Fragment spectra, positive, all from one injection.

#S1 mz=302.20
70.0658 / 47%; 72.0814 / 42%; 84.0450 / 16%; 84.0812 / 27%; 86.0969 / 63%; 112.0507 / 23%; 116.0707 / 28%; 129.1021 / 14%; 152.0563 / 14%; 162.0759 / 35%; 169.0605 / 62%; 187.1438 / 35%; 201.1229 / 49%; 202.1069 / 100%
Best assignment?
Low-mass fragments fit 112.0507 C4H6N3O+, 86.0969 C5H12N+, 84.0812 C5H10N+, 84.0450 C4H6NO+, 72.0814 C4H10N+, 70.0658 C4H8N+. RT = 7.7 min

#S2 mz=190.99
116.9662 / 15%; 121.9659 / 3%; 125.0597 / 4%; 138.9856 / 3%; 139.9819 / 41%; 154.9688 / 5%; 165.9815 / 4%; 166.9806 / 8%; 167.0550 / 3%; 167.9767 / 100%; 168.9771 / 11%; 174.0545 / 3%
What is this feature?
Likely inorganic or metal-containing ion. Confidence 0.80. RT = 7.7 min

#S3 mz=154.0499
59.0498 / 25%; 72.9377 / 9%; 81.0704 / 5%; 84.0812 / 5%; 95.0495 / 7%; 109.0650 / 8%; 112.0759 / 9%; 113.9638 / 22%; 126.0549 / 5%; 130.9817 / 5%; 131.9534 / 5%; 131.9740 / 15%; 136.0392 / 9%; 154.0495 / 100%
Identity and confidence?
Low-mass fragments fit 95.0495 C6H7O+, 59.0498 C3H7O+. RT = 7.7 min

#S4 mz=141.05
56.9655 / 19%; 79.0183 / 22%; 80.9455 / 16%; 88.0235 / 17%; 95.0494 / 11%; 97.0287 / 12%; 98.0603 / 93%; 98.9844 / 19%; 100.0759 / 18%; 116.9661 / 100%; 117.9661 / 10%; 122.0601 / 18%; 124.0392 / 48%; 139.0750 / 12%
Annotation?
Unknown. RT = 7.7 min

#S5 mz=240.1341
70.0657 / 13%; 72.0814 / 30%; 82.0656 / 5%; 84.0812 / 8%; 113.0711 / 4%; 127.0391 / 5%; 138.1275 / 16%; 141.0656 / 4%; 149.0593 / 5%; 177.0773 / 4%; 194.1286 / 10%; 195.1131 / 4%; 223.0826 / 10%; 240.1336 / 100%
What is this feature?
Low-mass fragments fit 141.0656 C6H9N2O2+, 138.1275 C9H16N+, 127.0391 C6H7O3+, 113.0711 C5H9N2O+, 84.0812 C5H10N+, 82.0656 C5H8N+, 72.0814 C4H10N+, 70.0657 C4H8N+. RT = 7.7 min

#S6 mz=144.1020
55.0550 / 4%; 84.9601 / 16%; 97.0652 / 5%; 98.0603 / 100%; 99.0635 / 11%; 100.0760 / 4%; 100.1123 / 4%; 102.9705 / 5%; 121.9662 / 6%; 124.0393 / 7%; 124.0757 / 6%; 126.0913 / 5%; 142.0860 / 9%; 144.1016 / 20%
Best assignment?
Low-mass fragments fit 98.0603 C5H8NO+, 97.0652 C6H9O+. RT = 7.8 min

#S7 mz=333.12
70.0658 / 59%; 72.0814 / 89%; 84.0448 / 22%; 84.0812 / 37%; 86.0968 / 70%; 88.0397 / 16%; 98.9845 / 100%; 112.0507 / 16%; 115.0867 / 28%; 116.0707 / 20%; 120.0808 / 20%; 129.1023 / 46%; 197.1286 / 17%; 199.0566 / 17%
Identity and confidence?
Low-mass fragments fit 129.1023 C6H13N2O+, 120.0808 C8H10N+, 116.0707 C5H10NO2+, 115.0867 C5H11N2O+, 112.0507 C4H6N3O+, 88.0397 C3H6NO2+, 86.0968 C5H12N+, 84.0812 C5H10N+, 84.0448 C4H6NO+, 72.0814 C4H10N+, 70.0658 C4H8N+. RT = 7.8 min

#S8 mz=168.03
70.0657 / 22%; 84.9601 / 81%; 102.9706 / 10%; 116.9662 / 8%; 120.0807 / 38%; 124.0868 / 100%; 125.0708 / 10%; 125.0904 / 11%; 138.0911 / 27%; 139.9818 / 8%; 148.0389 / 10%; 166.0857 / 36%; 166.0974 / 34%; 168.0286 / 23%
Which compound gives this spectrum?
Unknown. RT = 7.8 min

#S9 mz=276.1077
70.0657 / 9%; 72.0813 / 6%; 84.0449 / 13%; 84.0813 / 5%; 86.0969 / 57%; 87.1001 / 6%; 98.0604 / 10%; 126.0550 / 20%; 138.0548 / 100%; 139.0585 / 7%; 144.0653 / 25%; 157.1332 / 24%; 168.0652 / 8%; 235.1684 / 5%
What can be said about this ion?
Low-mass fragments fit 144.0653 C6H10NO3+, 98.0604 C5H8NO+, 86.0969 C5H12N+, 84.0449 C4H6NO+, 72.0813 C4H10N+, 70.0657 C4H8N+. RT = 7.8 min

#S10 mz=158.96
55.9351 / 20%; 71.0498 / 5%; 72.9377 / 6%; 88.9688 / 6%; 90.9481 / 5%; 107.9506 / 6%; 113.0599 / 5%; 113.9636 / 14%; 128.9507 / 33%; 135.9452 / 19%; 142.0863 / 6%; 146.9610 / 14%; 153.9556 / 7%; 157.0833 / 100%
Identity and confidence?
No annotation. RT = 7.8 min

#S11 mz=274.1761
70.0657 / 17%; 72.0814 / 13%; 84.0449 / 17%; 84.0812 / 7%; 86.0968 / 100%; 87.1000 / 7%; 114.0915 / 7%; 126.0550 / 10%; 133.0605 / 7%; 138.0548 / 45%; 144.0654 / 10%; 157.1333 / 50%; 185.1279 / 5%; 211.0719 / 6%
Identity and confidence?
Low-mass fragments fit 144.0654 C6H10NO3+, 114.0915 C6H12NO+, 86.0968 C5H12N+, 84.0812 C5H10N+, 84.0449 C4H6NO+, 72.0814 C4H10N+, 70.0657 C4H8N+. RT = 7.8 min

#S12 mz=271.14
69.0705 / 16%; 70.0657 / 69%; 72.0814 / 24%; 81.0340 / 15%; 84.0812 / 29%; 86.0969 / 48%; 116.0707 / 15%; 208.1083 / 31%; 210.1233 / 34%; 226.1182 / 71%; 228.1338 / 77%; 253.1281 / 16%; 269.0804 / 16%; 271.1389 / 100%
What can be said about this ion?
Low-mass fragments fit 116.0707 C5H10NO2+, 86.0969 C5H12N+, 84.0812 C5H10N+, 72.0814 C4H10N+, 70.0657 C4H8N+, 69.0705 C5H9+. RT = 7.8 min

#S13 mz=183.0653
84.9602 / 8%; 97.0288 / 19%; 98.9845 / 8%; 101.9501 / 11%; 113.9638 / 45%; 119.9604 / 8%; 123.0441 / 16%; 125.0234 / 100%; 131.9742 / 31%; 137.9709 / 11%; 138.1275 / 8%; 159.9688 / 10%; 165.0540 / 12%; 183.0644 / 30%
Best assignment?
Low-mass fragments fit 125.0234 C6H5O3+, 123.0441 C7H7O2+, 97.0288 C5H5O2+. RT = 7.8 min

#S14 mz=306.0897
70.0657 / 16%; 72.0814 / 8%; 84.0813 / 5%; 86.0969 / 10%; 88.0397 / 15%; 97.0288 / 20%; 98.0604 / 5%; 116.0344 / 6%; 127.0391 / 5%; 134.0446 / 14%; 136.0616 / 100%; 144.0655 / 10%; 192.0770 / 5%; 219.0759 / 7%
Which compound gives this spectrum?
Low-mass fragments fit 127.0391 C6H7O3+, 116.0344 C4H6NO3+, 97.0288 C5H5O2+, 88.0397 C3H6NO2+, 86.0969 C5H12N+, 84.0813 C5H10N+, 72.0814 C4H10N+, 70.0657 C4H8N+. RT = 7.8 min

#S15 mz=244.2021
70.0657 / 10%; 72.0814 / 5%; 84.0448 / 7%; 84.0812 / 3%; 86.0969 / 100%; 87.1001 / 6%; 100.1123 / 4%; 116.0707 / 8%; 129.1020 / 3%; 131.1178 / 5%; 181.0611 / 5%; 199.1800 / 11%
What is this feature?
Low-mass fragments fit 116.0707 C5H10NO2+, 86.0969 C5H12N+, 84.0448 C4H6NO+, 70.0657 C4H8N+. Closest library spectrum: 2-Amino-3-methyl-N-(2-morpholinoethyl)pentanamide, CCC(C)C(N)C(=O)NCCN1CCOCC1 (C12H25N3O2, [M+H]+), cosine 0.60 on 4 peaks; too weak to name it. RT = 7.9 min

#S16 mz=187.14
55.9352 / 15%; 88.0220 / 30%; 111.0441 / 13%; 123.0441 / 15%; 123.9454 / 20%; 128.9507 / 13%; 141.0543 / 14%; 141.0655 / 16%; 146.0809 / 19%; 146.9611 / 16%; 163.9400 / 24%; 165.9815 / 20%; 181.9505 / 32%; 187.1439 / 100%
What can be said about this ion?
Unknown. RT = 7.9 min

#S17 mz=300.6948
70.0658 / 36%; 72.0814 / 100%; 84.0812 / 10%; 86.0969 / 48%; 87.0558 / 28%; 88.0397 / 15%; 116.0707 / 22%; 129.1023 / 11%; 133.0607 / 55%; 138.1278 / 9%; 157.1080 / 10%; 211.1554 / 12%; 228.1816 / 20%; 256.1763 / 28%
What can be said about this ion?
Low-mass fragments fit 88.0397 C3H6NO2+, 87.0558 C3H7N2O+, 86.0969 C5H12N+, 84.0812 C5H10N+, 72.0814 C4H10N+, 70.0658 C4H8N+. RT = 7.9 min

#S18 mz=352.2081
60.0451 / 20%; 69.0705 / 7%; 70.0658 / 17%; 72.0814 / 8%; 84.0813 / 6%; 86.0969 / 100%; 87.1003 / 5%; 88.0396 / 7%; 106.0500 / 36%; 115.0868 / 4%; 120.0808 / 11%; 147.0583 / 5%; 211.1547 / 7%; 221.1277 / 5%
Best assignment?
Low-mass fragments fit 120.0808 C8H10N+, 106.0500 C3H8NO3+, 88.0396 C3H6NO2+, 86.0969 C5H12N+, 84.0813 C5H10N+, 72.0814 C4H10N+, 70.0658 C4H8N+, 69.0705 C5H9+, 60.0451 C2H6NO+. RT = 7.9 min

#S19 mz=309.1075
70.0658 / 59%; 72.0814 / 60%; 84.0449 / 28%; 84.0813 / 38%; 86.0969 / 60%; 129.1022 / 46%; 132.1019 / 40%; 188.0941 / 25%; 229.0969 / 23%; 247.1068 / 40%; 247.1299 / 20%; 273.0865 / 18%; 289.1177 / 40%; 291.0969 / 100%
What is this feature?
Low-mass fragments fit 86.0969 C5H12N+, 84.0813 C5H10N+, 84.0449 C4H6NO+, 72.0814 C4H10N+, 70.0658 C4H8N+. RT = 7.9 min

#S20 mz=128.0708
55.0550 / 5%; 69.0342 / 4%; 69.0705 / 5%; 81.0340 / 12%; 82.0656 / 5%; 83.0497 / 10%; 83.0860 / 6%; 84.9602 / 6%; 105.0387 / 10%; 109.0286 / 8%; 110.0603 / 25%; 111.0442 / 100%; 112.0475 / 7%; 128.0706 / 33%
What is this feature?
Low-mass fragments fit 111.0442 C6H7O2+, 110.0603 C6H8NO+, 83.0497 C5H7O+, 81.0340 C5H5O+, 69.0705 C5H9+. RT = 7.9 min

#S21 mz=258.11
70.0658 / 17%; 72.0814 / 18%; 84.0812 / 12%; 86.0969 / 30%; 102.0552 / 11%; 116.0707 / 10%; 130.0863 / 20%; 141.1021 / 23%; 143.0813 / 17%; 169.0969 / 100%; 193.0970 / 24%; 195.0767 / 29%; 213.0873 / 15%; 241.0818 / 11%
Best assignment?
Low-mass fragments fit 143.0813 C6H11N2O2+, 116.0707 C5H10NO2+, 102.0552 C4H8NO2+, 86.0969 C5H12N+, 84.0812 C5H10N+, 72.0814 C4H10N+, 70.0658 C4H8N+. RT = 7.9 min

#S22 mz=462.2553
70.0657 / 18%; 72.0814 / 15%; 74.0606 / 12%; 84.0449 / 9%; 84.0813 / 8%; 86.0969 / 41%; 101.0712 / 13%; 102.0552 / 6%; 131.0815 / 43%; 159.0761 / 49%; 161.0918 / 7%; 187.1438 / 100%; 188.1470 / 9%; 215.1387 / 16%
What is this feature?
Low-mass fragments fit 161.0918 C6H13N2O3+, 159.0761 C6H11N2O3+, 131.0815 C5H11N2O2+, 102.0552 C4H8NO2+, 101.0712 C4H9N2O+, 86.0969 C5H12N+, 84.0813 C5H10N+, 84.0449 C4H6NO+, 74.0606 C3H8NO+, 72.0814 C4H10N+, 70.0657 C4H8N+. RT = 7.9 min

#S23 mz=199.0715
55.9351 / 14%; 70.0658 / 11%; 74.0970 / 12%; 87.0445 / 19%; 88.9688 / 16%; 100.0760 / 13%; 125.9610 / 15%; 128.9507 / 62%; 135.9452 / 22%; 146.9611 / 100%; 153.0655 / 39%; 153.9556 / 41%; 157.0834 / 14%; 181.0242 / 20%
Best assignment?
Low-mass fragments fit 100.0760 C5H10NO+, 87.0445 C4H7O2+, 74.0970 C4H12N+, 70.0658 C4H8N+. RT = 8.0 min

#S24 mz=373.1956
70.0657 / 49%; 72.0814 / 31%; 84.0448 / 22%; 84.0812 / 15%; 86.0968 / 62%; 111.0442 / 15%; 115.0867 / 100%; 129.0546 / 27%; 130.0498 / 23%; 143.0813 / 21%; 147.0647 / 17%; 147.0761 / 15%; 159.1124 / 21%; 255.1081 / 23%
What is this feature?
Low-mass fragments fit 147.0761 C5H11N2O3+, 143.0813 C6H11N2O2+, 130.0498 C5H8NO3+, 115.0867 C5H11N2O+, 111.0442 C6H7O2+, 86.0968 C5H12N+, 84.0812 C5H10N+, 84.0448 C4H6NO+, 72.0814 C4H10N+, 70.0657 C4H8N+. RT = 8.0 min

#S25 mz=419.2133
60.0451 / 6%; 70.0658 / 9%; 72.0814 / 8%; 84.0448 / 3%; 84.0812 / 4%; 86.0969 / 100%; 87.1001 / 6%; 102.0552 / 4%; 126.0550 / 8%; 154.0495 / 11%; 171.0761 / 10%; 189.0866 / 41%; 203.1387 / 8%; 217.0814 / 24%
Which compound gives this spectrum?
Low-mass fragments fit 171.0761 C7H11N2O3+, 126.0550 C6H8NO2+, 86.0969 C5H12N+, 72.0814 C4H10N+, 70.0658 C4H8N+, 60.0451 C2H6NO+. RT = 8.0 min

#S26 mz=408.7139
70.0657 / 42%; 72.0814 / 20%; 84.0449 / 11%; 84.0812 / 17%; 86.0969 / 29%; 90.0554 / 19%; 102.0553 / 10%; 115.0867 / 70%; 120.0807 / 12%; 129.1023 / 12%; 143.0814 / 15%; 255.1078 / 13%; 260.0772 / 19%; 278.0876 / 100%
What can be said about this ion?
Low-mass fragments fit 143.0814 C6H11N2O2+, 129.1023 C6H13N2O+, 120.0807 C8H10N+, 115.0867 C5H11N2O+, 102.0553 C4H8NO2+, 90.0554 C3H8NO2+, 86.0969 C5H12N+, 84.0812 C5H10N+, 84.0449 C4H6NO+, 72.0814 C4H10N+, 70.0657 C4H8N+. RT = 8.0 min

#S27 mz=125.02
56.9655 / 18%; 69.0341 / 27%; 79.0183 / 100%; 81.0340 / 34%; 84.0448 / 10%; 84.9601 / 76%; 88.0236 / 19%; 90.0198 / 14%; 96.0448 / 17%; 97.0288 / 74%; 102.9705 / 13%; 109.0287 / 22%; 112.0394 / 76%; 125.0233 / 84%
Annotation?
Low-mass fragments fit 69.0341 C4H5O+. RT = 8.0 min

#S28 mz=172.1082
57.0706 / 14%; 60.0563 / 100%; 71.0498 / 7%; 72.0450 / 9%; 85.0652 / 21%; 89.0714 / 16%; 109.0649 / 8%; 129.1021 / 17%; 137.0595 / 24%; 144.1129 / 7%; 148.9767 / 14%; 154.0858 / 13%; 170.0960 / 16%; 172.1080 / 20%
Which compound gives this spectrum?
Low-mass fragments fit 144.1129 C6H14N3O+, 89.0714 C3H9N2O+, 85.0652 C5H9O+, 72.0450 C3H6NO+, 71.0498 C4H7O+, 57.0706 C4H9+. RT = 8.1 min

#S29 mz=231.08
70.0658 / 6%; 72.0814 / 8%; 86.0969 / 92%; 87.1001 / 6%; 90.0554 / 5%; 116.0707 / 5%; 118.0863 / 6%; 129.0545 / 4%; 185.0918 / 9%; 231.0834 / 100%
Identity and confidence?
Low-mass fragments fit 118.0863 C5H12NO2+, 116.0707 C5H10NO2+, 90.0554 C3H8NO2+, 86.0969 C5H12N+, 72.0814 C4H10N+, 70.0658 C4H8N+. RT = 8.1 min

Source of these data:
Sample origin: Nostoc punctiforme
Acquired on: Q Exactive
Preparation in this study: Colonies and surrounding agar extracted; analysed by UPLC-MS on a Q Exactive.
Extract: colony and surrounding agar
Genotype: wild type
Medium: BG110 agar (no nitrogen)
Strain: ATCC 29133 (PCC 73102)
Project: Nostoc punctiforme ATCC 29133
